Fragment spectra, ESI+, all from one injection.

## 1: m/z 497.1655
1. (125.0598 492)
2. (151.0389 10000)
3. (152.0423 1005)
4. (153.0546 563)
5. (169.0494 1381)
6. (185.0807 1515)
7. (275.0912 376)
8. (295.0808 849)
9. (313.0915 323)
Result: [M+H]+ of C23H28O12; a weak lead is COc1cc(C(=O)OCC2OC(Oc3cc(OC)c(OC)c(OC)c3)C(O)C(O)C2O)ccc1O or something close to it. Confidence 0.53. RT = 3.0 min.
Peak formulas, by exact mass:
295.0808 = C14H15O7+
185.0807 = C9H13O4+
169.0494 = C8H9O4+
153.0546 = C8H9O3+
151.0389 = C8H7O3+
125.0598 = C7H9O2+
Chance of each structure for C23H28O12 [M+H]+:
COc1cc(C(=O)OCC2OC(Oc3cc(OC)c(OC)c(OC)c3)C(O)C(O)C2O)ccc1O: 0.53
something else: 0.47

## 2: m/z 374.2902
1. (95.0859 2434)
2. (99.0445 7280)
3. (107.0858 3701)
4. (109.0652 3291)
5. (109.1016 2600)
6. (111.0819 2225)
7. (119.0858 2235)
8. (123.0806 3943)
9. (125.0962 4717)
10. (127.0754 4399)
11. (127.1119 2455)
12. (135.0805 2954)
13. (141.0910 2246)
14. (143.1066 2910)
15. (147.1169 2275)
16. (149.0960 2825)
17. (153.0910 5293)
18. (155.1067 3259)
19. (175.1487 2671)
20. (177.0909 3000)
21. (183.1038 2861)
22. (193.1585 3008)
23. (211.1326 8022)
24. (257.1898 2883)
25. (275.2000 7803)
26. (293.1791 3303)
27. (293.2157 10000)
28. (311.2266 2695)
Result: Ion formula probably C20H40NO5+. This spectrum alone may not be enough to confirm it. Confidence 0.51. RT = 3.0 min.
Peak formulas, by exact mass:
275.2000 = C18H27O2+ (loss of C2H13NO3)
257.1898 = C18H25O+
193.1585 = C13H21O+
177.0909 = C11H13O2+
175.1487 = C13H19+
155.1067 = C9H15O2+
153.0910 = C9H13O2+
149.0960 = C10H13O+
147.1169 = C11H15+
143.1066 = C8H15O2+
141.0910 = C8H13O2+
135.0805 = C9H11O+
127.1119 = C8H15O+
127.0754 = C7H11O2+
125.0962 = C8H13O+
123.0806 = C8H11O+
119.0858 = C9H11+
109.1016 = C8H13+
109.0652 = C7H9O+
107.0858 = C8H11+
99.0445 = C5H7O2+
95.0859 = C7H11+

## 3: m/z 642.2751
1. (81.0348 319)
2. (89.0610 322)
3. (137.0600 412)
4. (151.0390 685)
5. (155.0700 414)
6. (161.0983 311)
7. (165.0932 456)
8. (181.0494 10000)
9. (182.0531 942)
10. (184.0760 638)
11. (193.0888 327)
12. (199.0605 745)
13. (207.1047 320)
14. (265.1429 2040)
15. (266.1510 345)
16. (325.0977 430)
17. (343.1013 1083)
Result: [M+NH4]+ of C30H40O14; a weak lead is COc1cc(C(=O)OCC2OC(OC3CC4(C)COC(C)(C3)C4(O)C=CC(C)=CC(=O)O)C(O)C(O)C2O)cc(OC)c1O or something close to it. Confidence 0.57. RT = 3.0 min.
Peak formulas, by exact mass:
343.1013 = C15H19O9+
265.1429 = C15H21O4+
199.0605 = C9H11O5+
184.0760 = C12H10NO+
181.0494 = C9H9O4+
155.0700 = C8H11O3+
151.0390 = C8H7O3+
137.0600 = C8H9O2+
Chance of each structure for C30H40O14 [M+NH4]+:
COc1cc(C(=O)OCC2OC(OC3CC4(C)COC(C)(C3)C4(O)C=CC(C)=CC(=O)O)C(O)C(O)C2O)cc(OC)c1O: 0.57
something else: 0.43

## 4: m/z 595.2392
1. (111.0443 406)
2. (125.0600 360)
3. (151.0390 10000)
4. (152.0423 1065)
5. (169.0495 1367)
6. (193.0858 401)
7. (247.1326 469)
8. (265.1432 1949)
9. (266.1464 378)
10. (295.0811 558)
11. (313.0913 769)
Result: Ion formula probably C29H39O13+. Confidence 0.81. RT = 3.0 min.
Peak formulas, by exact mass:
313.0913 = C14H17O8+
295.0811 = C14H15O7+
265.1432 = C15H21O4+
247.1326 = C15H19O3+
193.0858 = C11H13O3+
169.0495 = C8H9O4+
151.0390 = C8H7O3+
111.0443 = C6H7O2+

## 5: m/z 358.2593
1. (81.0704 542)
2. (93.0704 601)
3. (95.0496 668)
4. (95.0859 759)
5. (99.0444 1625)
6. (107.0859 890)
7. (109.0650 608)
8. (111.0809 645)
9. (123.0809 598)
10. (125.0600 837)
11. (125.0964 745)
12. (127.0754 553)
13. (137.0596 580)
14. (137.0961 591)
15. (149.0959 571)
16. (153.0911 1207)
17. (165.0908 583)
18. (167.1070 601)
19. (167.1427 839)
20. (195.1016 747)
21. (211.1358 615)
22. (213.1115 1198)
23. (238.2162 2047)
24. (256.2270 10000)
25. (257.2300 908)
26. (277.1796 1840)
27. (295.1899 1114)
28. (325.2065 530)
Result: Ion formula probably C19H36NO5+. A better scan would help confirm this. Confidence 0.78. RT = 3.0 min.
Peak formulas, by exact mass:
295.1899 = C17H27O4+ (loss of C2H9NO)
277.1796 = C17H25O3+ (loss of C2H11NO2)
256.2270 = C15H30NO2+
238.2162 = C15H28NO+
213.1115 = C11H17O4+
195.1016 = C11H15O3+
167.1427 = C11H19O+
167.1070 = C10H15O2+
165.0908 = C10H13O2+
153.0911 = C9H13O2+
149.0959 = C10H13O+
137.0961 = C9H13O+
137.0596 = C8H9O2+
127.0754 = C7H11O2+
125.0964 = C8H13O+
125.0600 = C7H9O2+
123.0809 = C8H11O+
111.0809 = C7H11O+
109.0650 = C7H9O+
107.0859 = C8H11+
99.0444 = C5H7O2+
95.0859 = C7H11+
95.0496 = C6H7O+
93.0704 = C7H9+
81.0704 = C6H9+

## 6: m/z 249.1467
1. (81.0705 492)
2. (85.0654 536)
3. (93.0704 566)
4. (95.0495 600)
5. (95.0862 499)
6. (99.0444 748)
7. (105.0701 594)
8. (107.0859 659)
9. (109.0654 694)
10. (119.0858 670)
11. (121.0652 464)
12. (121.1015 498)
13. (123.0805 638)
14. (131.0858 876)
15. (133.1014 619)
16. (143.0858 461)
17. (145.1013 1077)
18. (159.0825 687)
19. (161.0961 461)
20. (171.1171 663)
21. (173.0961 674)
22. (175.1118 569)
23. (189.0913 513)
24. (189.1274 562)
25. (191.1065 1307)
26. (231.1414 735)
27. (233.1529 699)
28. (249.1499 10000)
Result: Small ions: 145.1013 C11H13+, 123.0805 C8H11O+, 121.1015 C9H13+, 109.0654 C7H9O+, 107.0859 C8H11+, 99.0444 C5H7O2+, 95.0862 C7H11+, 95.0495 C6H7O+, 93.0704 C7H9+, 85.0654 C5H9O+, 81.0705 C6H9+. RT = 3.0 min

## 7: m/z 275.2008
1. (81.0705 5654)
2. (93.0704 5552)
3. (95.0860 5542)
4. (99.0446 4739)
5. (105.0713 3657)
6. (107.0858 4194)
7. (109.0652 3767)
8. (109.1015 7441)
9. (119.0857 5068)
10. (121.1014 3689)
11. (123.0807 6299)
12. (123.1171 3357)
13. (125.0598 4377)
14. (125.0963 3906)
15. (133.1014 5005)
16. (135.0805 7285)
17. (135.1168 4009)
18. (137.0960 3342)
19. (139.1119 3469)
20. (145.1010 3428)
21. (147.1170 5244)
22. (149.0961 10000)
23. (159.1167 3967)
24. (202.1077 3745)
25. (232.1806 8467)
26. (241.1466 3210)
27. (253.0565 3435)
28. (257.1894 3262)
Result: Small ions: 159.1167 C12H15+, 149.0961 C10H13O+, 147.1170 C11H15+, 145.1010 C11H13+, 139.1119 C9H15O+, 135.1168 C10H15+, 135.0805 C9H11O+, 133.1014 C10H13+, 125.0963 C8H13O+, 125.0598 C7H9O2+, 123.1171 C9H15+, 123.0807 C8H11O+, 121.1014 C9H13+, 119.0857 C9H11+, 109.1015 C8H13+, 109.0652 C7H9O+, 107.0858 C8H11+, 99.0446 C5H7O2+, 95.0860 C7H11+, 93.0704 C7H9+, 81.0705 C6H9+. RT = 3.0 min

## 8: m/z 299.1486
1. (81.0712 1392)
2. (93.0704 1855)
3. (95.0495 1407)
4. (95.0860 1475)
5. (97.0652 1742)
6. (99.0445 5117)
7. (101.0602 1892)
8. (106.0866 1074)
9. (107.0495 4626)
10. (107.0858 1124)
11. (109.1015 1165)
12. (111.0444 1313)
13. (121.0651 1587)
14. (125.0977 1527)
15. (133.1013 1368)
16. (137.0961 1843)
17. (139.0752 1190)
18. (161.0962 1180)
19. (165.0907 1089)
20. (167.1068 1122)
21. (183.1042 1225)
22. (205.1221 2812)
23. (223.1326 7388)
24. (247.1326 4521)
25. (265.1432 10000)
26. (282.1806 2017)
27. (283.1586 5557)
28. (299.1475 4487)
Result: Composition C15H23O6+; not identified further. A better scan would help confirm this. Confidence 0.93. RT = 3.1 min.
Peak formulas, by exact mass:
299.1475 = C15H23O6+ precursor
223.1326 = C13H19O3+ (loss of C2H4O3)
205.1221 = C13H17O2+ (loss of C2H6O4)
167.1068 = C10H15O2+
165.0907 = C10H13O2+
161.0962 = C11H13O+
139.0752 = C8H11O2+
137.0961 = C9H13O+
133.1013 = C10H13+
121.0651 = C8H9O+
111.0444 = C6H7O2+
109.1015 = C8H13+
107.0858 = C8H11+
107.0495 = C7H7O+
101.0602 = C5H9O2+
99.0445 = C5H7O2+
97.0652 = C6H9O+
95.0860 = C7H11+
95.0495 = C6H7O+
93.0704 = C7H9+

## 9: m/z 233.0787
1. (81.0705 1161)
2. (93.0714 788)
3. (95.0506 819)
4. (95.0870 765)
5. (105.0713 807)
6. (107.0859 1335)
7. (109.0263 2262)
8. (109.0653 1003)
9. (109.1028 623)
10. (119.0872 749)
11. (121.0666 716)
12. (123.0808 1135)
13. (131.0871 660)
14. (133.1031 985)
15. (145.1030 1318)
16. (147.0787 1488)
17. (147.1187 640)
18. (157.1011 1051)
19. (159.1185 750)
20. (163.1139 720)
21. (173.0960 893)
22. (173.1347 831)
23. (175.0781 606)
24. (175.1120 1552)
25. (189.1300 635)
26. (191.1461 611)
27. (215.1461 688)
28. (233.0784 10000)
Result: Ion formula probably C11H14NaO4+. A better scan would help confirm this. RT = 3.1 min

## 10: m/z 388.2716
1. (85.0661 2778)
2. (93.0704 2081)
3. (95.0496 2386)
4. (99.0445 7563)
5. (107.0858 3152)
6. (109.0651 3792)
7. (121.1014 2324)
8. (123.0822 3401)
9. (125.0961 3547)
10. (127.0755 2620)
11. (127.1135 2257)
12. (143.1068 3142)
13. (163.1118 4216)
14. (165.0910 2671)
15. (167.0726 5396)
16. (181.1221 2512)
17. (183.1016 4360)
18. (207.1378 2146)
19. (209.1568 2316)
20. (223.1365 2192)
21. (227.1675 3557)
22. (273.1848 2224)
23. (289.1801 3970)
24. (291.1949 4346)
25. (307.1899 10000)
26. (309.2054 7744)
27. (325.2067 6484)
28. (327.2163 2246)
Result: Small ions: 163.1118 C11H15O+, 143.1068 C8H15O2+, 127.0755 C7H11O2+, 125.0961 C8H13O+, 121.1014 C9H13+, 109.0651 C7H9O+, 107.0858 C8H11+, 99.0445 C5H7O2+, 95.0496 C6H7O+, 93.0704 C7H9+. RT = 3.1 min

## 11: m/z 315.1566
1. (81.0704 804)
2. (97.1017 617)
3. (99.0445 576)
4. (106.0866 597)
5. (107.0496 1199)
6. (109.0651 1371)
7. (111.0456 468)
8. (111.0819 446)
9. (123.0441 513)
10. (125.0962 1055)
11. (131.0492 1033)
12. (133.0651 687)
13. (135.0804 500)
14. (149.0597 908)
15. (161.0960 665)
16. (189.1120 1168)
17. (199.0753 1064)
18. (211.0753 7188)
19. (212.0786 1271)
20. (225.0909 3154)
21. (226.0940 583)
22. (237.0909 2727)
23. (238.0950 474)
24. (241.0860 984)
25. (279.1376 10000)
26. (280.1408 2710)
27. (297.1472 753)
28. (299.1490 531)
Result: Composition C17H24NaO4+; not identified further. Another ion of the same compound would help confirm this. RT = 3.1 min

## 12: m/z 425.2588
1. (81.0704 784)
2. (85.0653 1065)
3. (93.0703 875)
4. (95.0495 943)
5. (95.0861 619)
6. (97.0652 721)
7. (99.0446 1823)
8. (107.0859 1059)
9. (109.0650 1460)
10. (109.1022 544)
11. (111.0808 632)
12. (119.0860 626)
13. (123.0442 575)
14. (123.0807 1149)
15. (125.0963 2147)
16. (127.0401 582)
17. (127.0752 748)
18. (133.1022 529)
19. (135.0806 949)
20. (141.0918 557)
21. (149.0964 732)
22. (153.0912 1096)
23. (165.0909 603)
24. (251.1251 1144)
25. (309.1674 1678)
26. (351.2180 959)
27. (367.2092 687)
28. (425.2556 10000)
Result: Small ions: 149.0964 C10H13O+, 141.0918 C8H13O2+, 135.0806 C9H11O+, 125.0963 C8H13O+, 123.0807 C8H11O+, 123.0442 C7H7O2+, 119.0860 C9H11+, 111.0808 C7H11O+, 109.0650 C7H9O+, 107.0859 C8H11+, 99.0446 C5H7O2+, 97.0652 C6H9O+, 95.0861 C7H11+, 95.0495 C6H7O+, 93.0703 C7H9+, 85.0653 C5H9O+, 81.0704 C6H9+. RT = 3.1 min

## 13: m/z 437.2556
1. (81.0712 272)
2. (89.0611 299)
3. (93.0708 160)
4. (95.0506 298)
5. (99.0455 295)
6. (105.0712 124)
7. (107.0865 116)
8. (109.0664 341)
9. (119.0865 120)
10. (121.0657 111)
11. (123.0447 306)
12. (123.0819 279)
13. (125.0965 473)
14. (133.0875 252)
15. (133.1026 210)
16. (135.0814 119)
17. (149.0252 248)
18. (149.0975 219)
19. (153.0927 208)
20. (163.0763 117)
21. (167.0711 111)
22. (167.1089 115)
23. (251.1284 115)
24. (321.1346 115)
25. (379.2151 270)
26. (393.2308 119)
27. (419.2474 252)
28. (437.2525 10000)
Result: Small ions: 167.0711 C9H11O3+, 125.0965 C8H13O+, 123.0447 C7H7O2+. RT = 3.1 min

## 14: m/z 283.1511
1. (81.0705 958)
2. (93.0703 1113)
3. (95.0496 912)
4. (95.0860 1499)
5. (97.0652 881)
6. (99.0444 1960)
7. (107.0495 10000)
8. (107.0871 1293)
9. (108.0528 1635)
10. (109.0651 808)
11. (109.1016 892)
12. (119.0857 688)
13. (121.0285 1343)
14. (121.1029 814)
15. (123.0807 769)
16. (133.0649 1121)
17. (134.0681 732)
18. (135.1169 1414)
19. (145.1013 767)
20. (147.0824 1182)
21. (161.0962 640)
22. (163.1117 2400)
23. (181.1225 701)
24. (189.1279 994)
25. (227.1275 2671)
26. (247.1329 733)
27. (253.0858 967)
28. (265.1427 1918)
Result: Small ions: 145.1013 C11H13+, 119.0857 C9H11+, 109.1016 C8H13+, 99.0444 C5H7O2+, 97.0652 C6H9O+, 95.0860 C7H11+, 93.0703 C7H9+, 81.0705 C6H9+. RT = 3.2 min

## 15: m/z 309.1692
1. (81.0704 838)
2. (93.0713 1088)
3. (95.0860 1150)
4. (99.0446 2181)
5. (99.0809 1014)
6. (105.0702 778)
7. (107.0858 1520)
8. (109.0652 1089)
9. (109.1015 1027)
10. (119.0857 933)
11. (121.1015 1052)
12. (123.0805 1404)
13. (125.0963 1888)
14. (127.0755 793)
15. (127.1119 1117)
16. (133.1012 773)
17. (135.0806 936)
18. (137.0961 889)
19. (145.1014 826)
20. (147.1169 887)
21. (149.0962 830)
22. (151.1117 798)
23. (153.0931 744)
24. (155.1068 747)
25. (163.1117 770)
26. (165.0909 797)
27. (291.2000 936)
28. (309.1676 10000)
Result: Precursor loses C6H10O4 to 163.1117, C6H10O5 to 147.1169. Formula candidates: C17H25O5+ (score 0.74, explains 90%). Under C17H25O5+: peaks explained: 165.0909 C10H13O2+, 163.1117 C11H15O+, 155.1068 C9H15O2+, 151.1117 C10H15O+, 149.0962 C10H13O+, 147.1169 C11H15+, 145.1014 C11H13+, 137.0961 C9H13O+, 135.0806 C9H11O+, 133.1012 C10H13+, 127.1119 C8H15O+, 127.0755 C7H11O2+, 125.0963 C8H13O+, 123.0805 C8H11O+, 121.1015 C9H13+, 119.0857 C9H11+, 109.1015 C8H13+, 109.0652 C7H9O+, 107.0858 C8H11+, 105.0702 C8H9+, 99.0809 C6H11O+, 99.0446 C5H7O2+, 95.0860 C7H11+, 81.0704 C6H9+. RT = 3.2 min

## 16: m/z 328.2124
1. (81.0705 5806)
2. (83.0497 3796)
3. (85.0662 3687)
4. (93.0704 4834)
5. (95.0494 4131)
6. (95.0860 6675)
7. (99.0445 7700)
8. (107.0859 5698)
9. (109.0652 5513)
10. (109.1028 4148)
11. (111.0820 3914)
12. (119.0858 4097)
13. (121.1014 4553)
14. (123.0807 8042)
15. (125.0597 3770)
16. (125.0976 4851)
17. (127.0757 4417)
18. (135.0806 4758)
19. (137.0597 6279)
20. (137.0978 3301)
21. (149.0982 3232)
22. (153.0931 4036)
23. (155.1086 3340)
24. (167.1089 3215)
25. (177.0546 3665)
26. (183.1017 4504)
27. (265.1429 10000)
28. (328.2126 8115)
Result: Ion formula probably C17H30NO5+. Another ion of the same compound would help confirm this. Confidence 0.90. RT = 3.2 min.
Peak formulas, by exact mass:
328.2126 = C17H30NO5+ precursor
265.1429 = C15H21O4+ (loss of C2H9NO)
183.1017 = C10H15O3+
177.0546 = C10H9O3+
137.0597 = C8H9O2+
135.0806 = C9H11O+
127.0757 = C7H11O2+
125.0597 = C7H9O2+
123.0807 = C8H11O+
121.1014 = C9H13+
119.0858 = C9H11+
109.0652 = C7H9O+
107.0859 = C8H11+
99.0445 = C5H7O2+
95.0860 = C7H11+
95.0494 = C6H7O+
93.0704 = C7H9+
83.0497 = C5H7O+
81.0705 = C6H9+

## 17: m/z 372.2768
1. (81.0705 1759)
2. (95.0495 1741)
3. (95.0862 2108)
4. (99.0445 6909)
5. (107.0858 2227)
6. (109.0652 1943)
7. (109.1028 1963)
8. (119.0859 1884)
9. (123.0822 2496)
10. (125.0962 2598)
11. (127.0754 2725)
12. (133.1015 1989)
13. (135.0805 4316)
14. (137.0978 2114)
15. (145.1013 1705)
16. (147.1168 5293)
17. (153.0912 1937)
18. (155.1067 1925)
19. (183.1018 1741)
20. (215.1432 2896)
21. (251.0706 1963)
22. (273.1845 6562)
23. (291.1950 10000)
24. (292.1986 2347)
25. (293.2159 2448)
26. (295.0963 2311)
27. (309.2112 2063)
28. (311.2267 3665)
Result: Small ions: 155.1067 C9H15O2+, 147.1168 C11H15+, 145.1013 C11H13+, 135.0805 C9H11O+, 133.1015 C10H13+, 127.0754 C7H11O2+, 125.0962 C8H13O+, 119.0859 C9H11+, 109.0652 C7H9O+, 107.0858 C8H11+, 99.0445 C5H7O2+, 95.0862 C7H11+, 95.0495 C6H7O+, 81.0705 C6H9+. RT = 3.2 min

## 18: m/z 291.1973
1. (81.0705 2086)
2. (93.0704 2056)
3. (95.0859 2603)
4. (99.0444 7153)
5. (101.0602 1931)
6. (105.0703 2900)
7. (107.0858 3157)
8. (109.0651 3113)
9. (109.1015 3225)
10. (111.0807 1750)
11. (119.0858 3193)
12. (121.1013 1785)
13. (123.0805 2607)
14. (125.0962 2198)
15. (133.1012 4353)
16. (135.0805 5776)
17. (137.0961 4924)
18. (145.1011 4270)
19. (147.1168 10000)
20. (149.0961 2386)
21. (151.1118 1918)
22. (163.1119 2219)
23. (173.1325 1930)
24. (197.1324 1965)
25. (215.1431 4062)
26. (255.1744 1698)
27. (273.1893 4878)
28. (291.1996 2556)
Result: Ion C18H27O3+, likely [M+H]+ of C18H26O3; structure open. Confidence 0.80. RT = 3.2 min.
Peak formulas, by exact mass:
255.1744 = C18H23O+ (loss of 2 H2O)
215.1431 = C15H19O+ (loss of C3H8O2)
197.1324 = C15H17+ (loss of C3H10O3)
173.1325 = C13H17+
163.1119 = C11H15O+
151.1118 = C10H15O+
149.0961 = C10H13O+
147.1168 = C11H15+
145.1011 = C11H13+
137.0961 = C9H13O+
135.0805 = C9H11O+
133.1012 = C10H13+
125.0962 = C8H13O+
123.0805 = C8H11O+
121.1013 = C9H13+
119.0858 = C9H11+
111.0807 = C7H11O+
109.1015 = C8H13+
109.0651 = C7H9O+
107.0858 = C8H11+
105.0703 = C8H9+
101.0602 = C5H9O2+
99.0444 = C5H7O2+
95.0859 = C7H11+
93.0704 = C7H9+
81.0705 = C6H9+

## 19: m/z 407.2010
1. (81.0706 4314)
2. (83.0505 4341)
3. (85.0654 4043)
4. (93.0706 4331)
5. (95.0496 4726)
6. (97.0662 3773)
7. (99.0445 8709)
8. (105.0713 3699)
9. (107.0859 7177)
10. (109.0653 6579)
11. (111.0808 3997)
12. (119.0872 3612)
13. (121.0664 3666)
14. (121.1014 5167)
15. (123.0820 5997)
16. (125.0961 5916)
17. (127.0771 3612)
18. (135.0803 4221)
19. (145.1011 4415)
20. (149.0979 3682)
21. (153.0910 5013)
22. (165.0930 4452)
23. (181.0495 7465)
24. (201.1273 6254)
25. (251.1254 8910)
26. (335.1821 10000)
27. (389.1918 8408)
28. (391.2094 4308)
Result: Precursor loses H2O to 389.1918. Small ions: 145.1011 C11H13+, 125.0961 C8H13O+, 121.1014 C9H13+, 111.0808 C7H11O+, 109.0653 C7H9O+, 107.0859 C8H11+, 99.0445 C5H7O2+, 95.0496 C6H7O+, 93.0706 C7H9+, 85.0654 C5H9O+, 81.0706 C6H9+. RT = 3.2 min

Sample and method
Listed for the study as a whole: Homo sapiens, environmental samples
MS platform: Orbitrap (Q-Exactive)
Study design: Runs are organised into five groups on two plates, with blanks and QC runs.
Preparation in this study: Swab samples analysed by untargeted LC-MS/MS on a Q-Exactive Orbitrap.
Sample metadata: material: swab
